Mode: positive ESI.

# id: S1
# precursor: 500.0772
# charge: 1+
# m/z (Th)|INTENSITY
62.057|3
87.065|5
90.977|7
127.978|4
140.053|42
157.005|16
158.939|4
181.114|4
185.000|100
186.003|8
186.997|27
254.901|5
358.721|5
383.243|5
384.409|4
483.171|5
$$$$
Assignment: Ion formula probably C21H23ClNO9S+. RT 129 s.
Assigned peaks: 140.053 = C7H10NS+; 157.005 = C7H6ClO2+; 185.000 = C8H6ClO3+
Ranked candidates for C21H22ClNO9S [M+H]+: O=C(O)C1OC(OC(=O)C(c2c(O)cccc2Cl)N2CCc3sccc3C2)C(O)C(O)C1O (in silico): 11%; not listed: 89%

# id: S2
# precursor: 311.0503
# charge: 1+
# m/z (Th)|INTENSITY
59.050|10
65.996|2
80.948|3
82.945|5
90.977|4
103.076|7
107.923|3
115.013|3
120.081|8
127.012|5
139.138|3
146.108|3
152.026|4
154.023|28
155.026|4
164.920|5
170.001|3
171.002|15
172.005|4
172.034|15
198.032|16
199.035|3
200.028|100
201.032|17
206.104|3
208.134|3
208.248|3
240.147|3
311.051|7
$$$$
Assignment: Low-mass fragments fit 103.076 C5H11O2+. No formula scored well. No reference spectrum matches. RT 171 s.

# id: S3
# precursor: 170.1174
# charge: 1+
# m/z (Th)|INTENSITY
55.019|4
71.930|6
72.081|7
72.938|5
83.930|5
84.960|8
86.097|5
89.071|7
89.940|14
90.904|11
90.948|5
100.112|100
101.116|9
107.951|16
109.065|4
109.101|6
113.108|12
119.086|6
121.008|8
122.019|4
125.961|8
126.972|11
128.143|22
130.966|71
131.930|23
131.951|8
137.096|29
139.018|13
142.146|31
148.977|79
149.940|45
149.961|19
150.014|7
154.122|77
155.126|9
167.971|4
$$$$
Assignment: Ion formula probably C9H16NO2+. Some main peaks are unassigned, so the spectrum may be mixed. RT 85 s.

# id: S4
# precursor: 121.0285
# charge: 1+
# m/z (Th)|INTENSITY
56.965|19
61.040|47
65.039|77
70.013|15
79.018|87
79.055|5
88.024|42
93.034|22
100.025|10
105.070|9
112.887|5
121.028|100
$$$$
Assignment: Ion formula probably C7H5O2+. RT 132 s.
Assigned peaks: 65.039 = C5H5+; 79.018 = C5H3O+; 93.034 = C6H5O+; 121.028 = C7H5O2+ precursor
Ranked candidates for C7H6O3 [M+H-H2O]+: Salicylic acid, O=C(O)c1ccccc1O: 39%; not listed: 61%

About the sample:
Source: Homo sapiens
Acquired on: Q Exactive
Study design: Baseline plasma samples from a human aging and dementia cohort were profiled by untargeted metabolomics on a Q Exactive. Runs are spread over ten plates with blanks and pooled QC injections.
This injection: material: blood plasma
Dataset: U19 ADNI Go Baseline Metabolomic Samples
Tags: plasma
